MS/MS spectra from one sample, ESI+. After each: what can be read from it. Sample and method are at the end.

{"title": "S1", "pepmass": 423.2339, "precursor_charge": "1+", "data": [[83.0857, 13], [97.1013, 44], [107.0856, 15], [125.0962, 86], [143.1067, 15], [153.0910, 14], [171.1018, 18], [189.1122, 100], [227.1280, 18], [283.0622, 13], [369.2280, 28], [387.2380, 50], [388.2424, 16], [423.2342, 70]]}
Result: Ion C21H36NaO7+, likely [M+Na]+ of C21H36O7; structure open. This scan alone may not settle the call. Confidence 0.70. Observed at 3.2 min.
Assigned peaks: 83.0857 C6H11+ | 97.1013 C7H13+ | 107.0856 C8H11+ | 125.0962 C8H13O+ | 143.1067 C8H15O2+ | 153.0910 C9H13O2+ | 171.1018 C9H15O3+ | 189.1122 C9H17O4+ | 227.1280 C12H19O4+ | 369.2280 C20H33O6+ (CH3NaO lost) | 423.2342 C21H36NaO7+ precursor

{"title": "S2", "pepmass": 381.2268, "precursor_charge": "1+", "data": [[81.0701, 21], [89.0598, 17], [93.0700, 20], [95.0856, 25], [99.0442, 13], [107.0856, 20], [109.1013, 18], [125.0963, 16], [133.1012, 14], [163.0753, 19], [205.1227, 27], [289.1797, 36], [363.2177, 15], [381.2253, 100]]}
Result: Composition C21H33O6+; not identified further. This scan alone may not settle the call. Confidence 0.97. Observed at 3.2 min.
Assigned peaks: 81.0701 C6H9+ | 93.0700 C7H9+ | 95.0856 C7H11+ | 99.0442 C5H7O2+ | 107.0856 C8H11+ | 109.1013 C8H13+ | 125.0963 C8H13O+ | 133.1012 C10H13+ | 163.0753 C10H11O2+ | 205.1227 C13H17O2+ | 289.1797 C18H25O3+ (C3H8O3 lost) | 363.2177 C21H31O5+ (H2O lost) | 381.2253 C21H33O6+ precursor

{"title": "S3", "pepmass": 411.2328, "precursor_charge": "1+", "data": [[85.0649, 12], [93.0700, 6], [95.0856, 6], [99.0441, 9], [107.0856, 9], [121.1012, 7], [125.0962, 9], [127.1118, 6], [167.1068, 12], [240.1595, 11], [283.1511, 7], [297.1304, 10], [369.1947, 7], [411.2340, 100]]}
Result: Tentative formulas, best first: C17H35N2O9+, score 0.14. Low-mass fragments fit 121.1012 C9H13+, 107.0856 C8H11+, 95.0856 C7H11+, 93.0700 C7H9+. Observed at 3.2 min.

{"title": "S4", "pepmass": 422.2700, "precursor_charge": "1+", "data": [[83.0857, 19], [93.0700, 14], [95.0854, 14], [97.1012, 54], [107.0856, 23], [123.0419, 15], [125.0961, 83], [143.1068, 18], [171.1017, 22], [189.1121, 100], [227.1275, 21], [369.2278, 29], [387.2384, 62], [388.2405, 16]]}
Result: Low-mass fragments fit 107.0856 C8H11+, 97.1012 C7H13+, 95.0854 C7H11+, 93.0700 C7H9+, 83.0857 C6H11+. Observed at 3.2 min.

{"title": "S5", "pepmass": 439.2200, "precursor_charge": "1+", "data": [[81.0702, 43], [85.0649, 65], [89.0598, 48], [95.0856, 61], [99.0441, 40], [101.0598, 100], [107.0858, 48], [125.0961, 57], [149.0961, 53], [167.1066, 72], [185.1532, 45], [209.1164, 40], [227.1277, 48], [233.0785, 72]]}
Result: Low-mass fragments fit 107.0858 C8H11+, 95.0856 C7H11+, 89.0598 C4H9O2+, 81.0702 C6H9+. Observed at 3.2 min.

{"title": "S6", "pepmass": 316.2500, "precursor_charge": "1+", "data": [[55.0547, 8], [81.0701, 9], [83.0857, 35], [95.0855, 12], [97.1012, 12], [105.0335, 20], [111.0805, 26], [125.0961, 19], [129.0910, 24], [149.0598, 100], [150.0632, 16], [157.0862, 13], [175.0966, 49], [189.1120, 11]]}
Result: Tentative composition C17H34NO4+. This scan alone may not settle the call. Confidence 0.66. Observed at 3.2 min.
Assigned peaks: 55.0547 C4H7+ | 81.0701 C6H9+ | 83.0857 C6H11+ | 95.0855 C7H11+ | 97.1012 C7H13+ | 105.0335 C7H5O+ | 111.0805 C7H11O+ | 125.0961 C8H13O+ | 129.0910 C7H13O2+ | 149.0598 C9H9O2+ | 157.0862 C8H13O3+ | 175.0966 C8H15O4+ | 189.1120 C9H17O4+

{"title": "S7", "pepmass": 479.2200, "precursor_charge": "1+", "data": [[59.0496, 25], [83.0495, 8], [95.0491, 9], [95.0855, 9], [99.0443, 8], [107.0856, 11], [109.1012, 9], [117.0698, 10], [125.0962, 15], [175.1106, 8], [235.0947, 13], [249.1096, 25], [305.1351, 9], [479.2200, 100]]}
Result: Low-mass fragments fit 117.0698 C9H9+, 109.1012 C8H13+, 107.0856 C8H11+, 95.0855 C7H11+, 59.0496 C3H7O+. Observed at 3.2 min.

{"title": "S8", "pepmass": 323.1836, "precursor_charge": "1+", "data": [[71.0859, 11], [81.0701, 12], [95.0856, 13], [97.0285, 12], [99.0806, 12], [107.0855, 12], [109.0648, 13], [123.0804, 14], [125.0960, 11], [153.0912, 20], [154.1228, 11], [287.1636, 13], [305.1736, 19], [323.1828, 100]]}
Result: Tentative composition C18H27O5+. This scan alone may not settle the call. Confidence 0.80. Observed at 3.2 min.
Assigned peaks: 71.0859 C5H11+ | 81.0701 C6H9+ | 95.0856 C7H11+ | 97.0285 C5H5O2+ | 99.0806 C6H11O+ | 107.0855 C8H11+ | 109.0648 C7H9O+ | 123.0804 C8H11O+ | 125.0960 C8H13O+ | 153.0912 C9H13O2+ | 287.1636 C18H23O3+ (2 H2O lost) | 305.1736 C18H25O4+ (H2O lost) | 323.1828 C18H27O5+ precursor

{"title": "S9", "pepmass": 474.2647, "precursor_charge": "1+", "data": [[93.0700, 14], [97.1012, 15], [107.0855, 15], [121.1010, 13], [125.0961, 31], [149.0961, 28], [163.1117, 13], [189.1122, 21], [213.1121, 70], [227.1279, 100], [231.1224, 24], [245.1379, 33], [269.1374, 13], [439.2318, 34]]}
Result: Low-mass fragments fit 121.1010 C9H13+, 107.0855 C8H11+, 97.1012 C7H13+, 93.0700 C7H9+. Observed at 3.2 min.

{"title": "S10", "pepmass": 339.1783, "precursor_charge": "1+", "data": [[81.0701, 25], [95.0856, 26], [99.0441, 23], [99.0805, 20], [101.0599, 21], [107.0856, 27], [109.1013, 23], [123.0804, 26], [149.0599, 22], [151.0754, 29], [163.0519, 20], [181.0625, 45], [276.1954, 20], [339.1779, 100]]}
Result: Ion C16H28NaO6+, likely [M+Na]+ of C16H28O6; structure open. Another ion of the same compound would help confirm this. Confidence 0.79. Observed at 3.2 min.
Assigned peaks: 81.0701 C6H9+ | 95.0856 C7H11+ | 99.0441 C5H7O2+ | 99.0805 C6H11O+ | 101.0599 C5H9O2+ | 107.0856 C8H11+ | 109.1013 C8H13+ | 123.0804 C8H11O+ | 149.0599 C9H9O2+ | 151.0754 C9H11O2+ | 339.1779 C16H28NaO6+ precursor

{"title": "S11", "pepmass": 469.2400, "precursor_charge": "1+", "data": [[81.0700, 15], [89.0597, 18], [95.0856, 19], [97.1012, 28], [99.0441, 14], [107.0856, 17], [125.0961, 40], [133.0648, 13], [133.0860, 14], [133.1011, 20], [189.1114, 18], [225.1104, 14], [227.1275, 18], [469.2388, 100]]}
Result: Ion C22H38NaO9+, likely [M+Na]+ of C22H38O9; structure open. This scan alone may not settle the call. Confidence 0.85. Observed at 3.2 min.
Assigned peaks: 81.0700 C6H9+ | 89.0597 C4H9O2+ | 95.0856 C7H11+ | 97.1012 C7H13+ | 99.0441 C5H7O2+ | 107.0856 C8H11+ | 125.0961 C8H13O+ | 133.0648 C9H9O+ | 133.0860 C6H13O3+ | 133.1011 C10H13+ | 189.1114 C9H17O4+ | 225.1104 C10H18NaO4+ | 227.1275 C12H19O4+ | 469.2388 C22H38NaO9+ precursor

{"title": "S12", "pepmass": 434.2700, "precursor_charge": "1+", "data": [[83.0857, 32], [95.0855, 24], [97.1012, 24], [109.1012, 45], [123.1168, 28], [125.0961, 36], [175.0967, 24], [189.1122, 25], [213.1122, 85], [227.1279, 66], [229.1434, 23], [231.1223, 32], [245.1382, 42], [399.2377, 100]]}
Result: Low-mass fragments fit 123.1168 C9H15+, 109.1012 C8H13+, 97.1012 C7H13+, 95.0855 C7H11+, 83.0857 C6H11+. Observed at 3.2 min.

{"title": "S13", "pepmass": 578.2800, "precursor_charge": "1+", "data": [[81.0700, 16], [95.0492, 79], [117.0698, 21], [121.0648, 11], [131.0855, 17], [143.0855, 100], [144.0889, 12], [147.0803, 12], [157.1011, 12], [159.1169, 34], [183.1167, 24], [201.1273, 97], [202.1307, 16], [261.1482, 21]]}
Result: Ion C26H44NO13+, likely [M+NH4]+ of C26H40O13; structure open. Confidence 0.88. Observed at 3.2 min.
Assigned peaks: 81.0700 C6H9+ | 95.0492 C6H7O+ | 117.0698 C9H9+ | 121.0648 C8H9O+ | 131.0855 C10H11+ | 143.0855 C11H11+ | 147.0803 C10H11O+ | 157.1011 C12H13+ | 159.1169 C12H15+ | 183.1167 C14H15+ | 201.1273 C14H17O+ | 261.1482 C16H21O3+

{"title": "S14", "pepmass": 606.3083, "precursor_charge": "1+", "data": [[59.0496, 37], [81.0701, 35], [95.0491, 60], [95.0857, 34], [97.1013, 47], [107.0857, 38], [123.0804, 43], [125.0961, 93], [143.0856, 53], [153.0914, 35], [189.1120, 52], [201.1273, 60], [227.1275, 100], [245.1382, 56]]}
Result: Low-mass fragments fit 143.0856 C11H11+, 107.0857 C8H11+, 97.1013 C7H13+, 95.0857 C7H11+, 81.0701 C6H9+, 59.0496 C3H7O+. Observed at 3.2 min.

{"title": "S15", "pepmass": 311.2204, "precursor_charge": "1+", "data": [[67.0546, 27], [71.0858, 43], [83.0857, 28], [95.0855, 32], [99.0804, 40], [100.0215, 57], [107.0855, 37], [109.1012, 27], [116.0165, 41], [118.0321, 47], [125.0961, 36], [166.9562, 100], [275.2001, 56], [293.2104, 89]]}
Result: Tentative composition C18H31O4+. Confidence 0.59. Observed at 3.2 min.
Assigned peaks: 67.0546 C5H7+ | 71.0858 C5H11+ | 83.0857 C6H11+ | 95.0855 C7H11+ | 99.0804 C6H11O+ | 107.0855 C8H11+ | 109.1012 C8H13+ | 125.0961 C8H13O+ | 275.2001 C18H27O2+ (2 H2O lost) | 293.2104 C18H29O3+ (H2O lost)

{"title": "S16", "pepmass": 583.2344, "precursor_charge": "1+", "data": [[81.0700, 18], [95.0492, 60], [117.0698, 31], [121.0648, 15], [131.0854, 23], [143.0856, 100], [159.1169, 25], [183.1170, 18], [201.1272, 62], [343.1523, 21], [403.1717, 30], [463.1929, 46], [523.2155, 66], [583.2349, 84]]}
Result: Tentative composition C26H40NaO13+. Confidence 0.74. Observed at 3.2 min.
Assigned peaks: 81.0700 C6H9+ | 95.0492 C6H7O+ | 117.0698 C9H9+ | 121.0648 C8H9O+ | 131.0854 C10H11+ | 143.0856 C11H11+ | 159.1169 C12H15+ | 183.1170 C14H15+ | 201.1272 C14H17O+ | 343.1523 C18H24NaO5+ | 403.1717 C20H28NaO7+ | 463.1929 C22H32NaO9+ | 523.2155 C24H36NaO11+ (C2H4O2 lost) | 583.2349 C26H40NaO13+ precursor

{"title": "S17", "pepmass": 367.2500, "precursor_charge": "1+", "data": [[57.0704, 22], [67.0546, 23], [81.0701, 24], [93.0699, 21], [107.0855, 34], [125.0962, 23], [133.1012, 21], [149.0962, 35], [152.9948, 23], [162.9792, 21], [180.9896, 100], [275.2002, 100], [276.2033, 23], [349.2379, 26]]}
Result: A weak lead: MG 18:4;O, C21H34O5, [M+H]+. Confidence 0.68. Observed at 3.2 min.
Assigned peaks: 57.0704 C4H9+ | 67.0546 C5H7+ | 81.0701 C6H9+ | 93.0699 C7H9+ | 107.0855 C8H11+ | 125.0962 C8H13O+ | 133.1012 C10H13+ | 149.0962 C10H13O+ | 275.2002 C18H27O2+ (C3H8O3 lost) | 349.2379 C21H33O4+ (H2O lost)

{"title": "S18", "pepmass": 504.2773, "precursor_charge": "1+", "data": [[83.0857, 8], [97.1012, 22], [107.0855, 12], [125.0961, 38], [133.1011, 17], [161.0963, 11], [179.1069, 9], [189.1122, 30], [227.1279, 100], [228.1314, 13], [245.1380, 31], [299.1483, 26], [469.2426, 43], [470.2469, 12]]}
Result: Ion C24H42NO10+, likely [M+NH4]+ of C24H38O10; structure open. This scan alone may not settle the call. Confidence 0.74. Observed at 3.2 min.
Assigned peaks: 83.0857 C6H11+ | 97.1012 C7H13+ | 107.0855 C8H11+ | 125.0961 C8H13O+ | 133.1011 C10H13+ | 161.0963 C11H13O+ | 179.1069 C11H15O2+ | 189.1122 C9H17O4+ | 227.1279 C12H19O4+ | 245.1380 C12H21O5+ | 299.1483 C15H23O6+ | 469.2426 C24H37O9+ (H2O + NH3 lost)

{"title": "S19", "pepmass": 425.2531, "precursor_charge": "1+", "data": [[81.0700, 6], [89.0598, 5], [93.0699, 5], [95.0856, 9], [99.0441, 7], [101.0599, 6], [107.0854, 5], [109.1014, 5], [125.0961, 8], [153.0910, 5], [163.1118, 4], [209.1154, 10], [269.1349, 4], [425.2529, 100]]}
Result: Tentative composition C21H38NaO7+. This scan alone may not settle the call. Confidence 0.71. Observed at 3.2 min.
Assigned peaks: 81.0700 C6H9+ | 89.0598 C4H9O2+ | 93.0699 C7H9+ | 95.0856 C7H11+ | 99.0441 C5H7O2+ | 101.0599 C5H9O2+ | 107.0854 C8H11+ | 109.1014 C8H13+ | 125.0961 C8H13O+ | 153.0910 C9H13O2+ | 163.1118 C11H15O+ | 209.1154 C10H18NaO3+ | 269.1349 C12H22NaO5+ | 425.2529 C21H38NaO7+ precursor

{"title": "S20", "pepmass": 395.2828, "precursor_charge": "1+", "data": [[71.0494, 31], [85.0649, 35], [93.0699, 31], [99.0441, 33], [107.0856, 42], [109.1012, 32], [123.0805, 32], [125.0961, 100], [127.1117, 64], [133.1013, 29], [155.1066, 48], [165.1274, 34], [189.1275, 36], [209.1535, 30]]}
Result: Tentative formulas, best first: C20H43O5S+, score 0.44. Low-mass fragments fit 133.1013 C10H13+, 109.1012 C8H13+, 107.0856 C8H11+, 93.0699 C7H9+. Observed at 3.2 min.

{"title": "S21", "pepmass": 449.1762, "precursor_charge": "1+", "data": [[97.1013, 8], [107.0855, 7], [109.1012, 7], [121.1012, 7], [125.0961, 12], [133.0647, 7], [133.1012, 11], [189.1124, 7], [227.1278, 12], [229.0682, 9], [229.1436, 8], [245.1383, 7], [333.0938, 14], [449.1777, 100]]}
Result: Tentative composition C21H30NaO9+. Another ion of the same compound would help confirm this. Confidence 0.66. Observed at 3.2 min.
Assigned peaks: 97.1013 C7H13+ | 107.0855 C8H11+ | 109.1012 C8H13+ | 121.1012 C9H13+ | 125.0961 C8H13O+ | 133.0647 C9H9O+ | 133.1012 C10H13+ | 189.1124 C9H17O4+ | 227.1278 C12H19O4+ | 229.0682 C8H14NaO6+ | 229.1436 C12H21O4+ | 245.1383 C12H21O5+ | 333.0938 C15H18NaO7+ | 449.1777 C21H30NaO9+ precursor

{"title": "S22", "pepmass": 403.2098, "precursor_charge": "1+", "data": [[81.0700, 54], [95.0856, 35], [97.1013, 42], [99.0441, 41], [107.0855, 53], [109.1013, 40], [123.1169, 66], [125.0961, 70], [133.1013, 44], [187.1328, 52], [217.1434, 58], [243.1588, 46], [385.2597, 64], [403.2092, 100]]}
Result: A weak lead: MG 18:5;O2, C21H32O6, [M+Na]+. Another ion of the same compound would help confirm this. Confidence 0.69. Observed at 3.3 min.
Assigned peaks: 81.0700 C6H9+ | 95.0856 C7H11+ | 97.1013 C7H13+ | 99.0441 C5H7O2+ | 107.0855 C8H11+ | 109.1013 C8H13+ | 123.1169 C9H15+ | 125.0961 C8H13O+ | 133.1013 C10H13+ | 187.1328 C10H19O3+ | 217.1434 C11H21O4+ | 243.1588 C13H23O4+ | 403.2092 C21H32NaO6+ precursor

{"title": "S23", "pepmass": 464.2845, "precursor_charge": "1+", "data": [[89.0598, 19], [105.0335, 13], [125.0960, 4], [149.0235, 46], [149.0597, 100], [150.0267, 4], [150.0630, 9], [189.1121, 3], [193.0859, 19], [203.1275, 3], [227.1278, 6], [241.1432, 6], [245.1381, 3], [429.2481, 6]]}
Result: Tentative composition C22H42NO9+. Observed at 3.3 min.
Assigned peaks: 89.0598 C4H9O2+ | 105.0335 C7H5O+ | 149.0235 C8H5O3+ | 149.0597 C9H9O2+ | 193.0859 C11H13O3+ | 227.1278 C12H19O4+ | 241.1432 C13H21O4+ | 429.2481 C22H37O8+ (H2O + NH3 lost)

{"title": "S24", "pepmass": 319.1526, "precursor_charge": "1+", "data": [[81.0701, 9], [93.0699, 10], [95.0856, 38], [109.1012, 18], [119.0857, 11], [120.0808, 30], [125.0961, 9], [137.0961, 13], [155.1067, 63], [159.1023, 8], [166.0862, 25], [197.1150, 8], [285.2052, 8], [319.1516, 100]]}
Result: Low-mass fragments fit 159.1023 C8H15O3+, 120.0808 C8H10N+, 119.0857 C9H11+, 109.1012 C8H13+, 95.0856 C7H11+, 93.0699 C7H9+, 81.0701 C6H9+. Observed at 3.3 min.

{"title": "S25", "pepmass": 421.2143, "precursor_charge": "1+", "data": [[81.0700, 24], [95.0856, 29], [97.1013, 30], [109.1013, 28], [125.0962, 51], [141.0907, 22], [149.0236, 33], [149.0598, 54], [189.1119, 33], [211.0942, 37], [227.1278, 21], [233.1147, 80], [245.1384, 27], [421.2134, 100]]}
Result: Low-mass fragments fit 109.1013 C8H13+, 97.1013 C7H13+, 95.0856 C7H11+, 81.0700 C6H9+. Observed at 3.3 min.

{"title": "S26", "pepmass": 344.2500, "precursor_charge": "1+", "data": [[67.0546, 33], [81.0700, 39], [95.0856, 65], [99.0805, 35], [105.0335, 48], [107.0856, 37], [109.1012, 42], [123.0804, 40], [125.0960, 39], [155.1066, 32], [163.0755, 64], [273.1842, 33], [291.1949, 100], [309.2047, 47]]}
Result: Low-mass fragments fit 109.1012 C8H13+, 107.0856 C8H11+, 95.0856 C7H11+, 81.0700 C6H9+, 67.0546 C5H7+. Observed at 3.3 min.

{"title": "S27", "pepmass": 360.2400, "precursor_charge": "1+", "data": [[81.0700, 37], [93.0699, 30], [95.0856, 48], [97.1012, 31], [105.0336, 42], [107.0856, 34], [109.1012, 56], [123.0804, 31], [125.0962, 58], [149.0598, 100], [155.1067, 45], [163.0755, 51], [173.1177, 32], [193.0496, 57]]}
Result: Ion C18H34NO6+, likely [M+NH4]+ of C18H30O6; structure open. Confidence 0.81. Observed at 3.3 min.
Assigned peaks: 81.0700 C6H9+ | 93.0699 C7H9+ | 95.0856 C7H11+ | 97.1012 C7H13+ | 105.0336 C7H5O+ | 107.0856 C8H11+ | 109.1012 C8H13+ | 123.0804 C8H11O+ | 125.0962 C8H13O+ | 149.0598 C9H9O2+ | 155.1067 C9H15O2+ | 163.0755 C10H11O2+ | 173.1177 C9H17O3+ | 193.0496 C10H9O4+

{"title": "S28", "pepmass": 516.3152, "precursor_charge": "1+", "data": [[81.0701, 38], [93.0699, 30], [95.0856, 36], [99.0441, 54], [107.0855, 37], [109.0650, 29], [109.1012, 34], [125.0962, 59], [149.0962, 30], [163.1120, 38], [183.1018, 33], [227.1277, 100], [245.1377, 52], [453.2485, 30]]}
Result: Tentative composition C26H46NO9+. Confidence 0.51. Observed at 3.3 min.
Structure candidates for C26H42O9 [M+NH4]+, most likely first: Pseudomonic acid D, CC(=CC(=O)OCCCCC=CCCC(=O)O)CC1OCC(CC2OC2C(C)C(C)O)C(O)C1O (0.43) | something else (0.57)
Assigned peaks: 81.0701 C6H9+ | 93.0699 C7H9+ | 95.0856 C7H11+ | 99.0441 C5H7O2+ | 107.0855 C8H11+ | 109.0650 C7H9O+ | 109.1012 C8H13+ | 125.0962 C8H13O+ | 149.0962 C10H13O+ | 163.1120 C11H15O+ | 183.1018 C10H15O3+ | 227.1277 C12H19O4+ | 245.1377 C12H21O5+ | 453.2485 C24H37O8+ (C2H9NO lost)

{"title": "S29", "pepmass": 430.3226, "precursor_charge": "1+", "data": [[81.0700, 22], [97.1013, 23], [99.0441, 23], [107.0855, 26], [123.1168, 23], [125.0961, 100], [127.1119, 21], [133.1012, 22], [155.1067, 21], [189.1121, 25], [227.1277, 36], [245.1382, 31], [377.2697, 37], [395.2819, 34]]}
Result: Low-mass fragments fit 133.1012 C10H13+, 123.1168 C9H15+, 107.0855 C8H11+, 97.1013 C7H13+, 81.0700 C6H9+. Observed at 3.3 min.

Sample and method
Source: Homo sapiens
Acquired on: Q Exactive
Study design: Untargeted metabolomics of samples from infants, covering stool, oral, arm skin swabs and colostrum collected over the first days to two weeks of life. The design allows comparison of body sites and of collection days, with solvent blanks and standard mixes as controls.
Time: day 5
Method: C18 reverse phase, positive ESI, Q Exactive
Extract: ethanol-water (9:1)
Material: oral cavity swab
MassIVE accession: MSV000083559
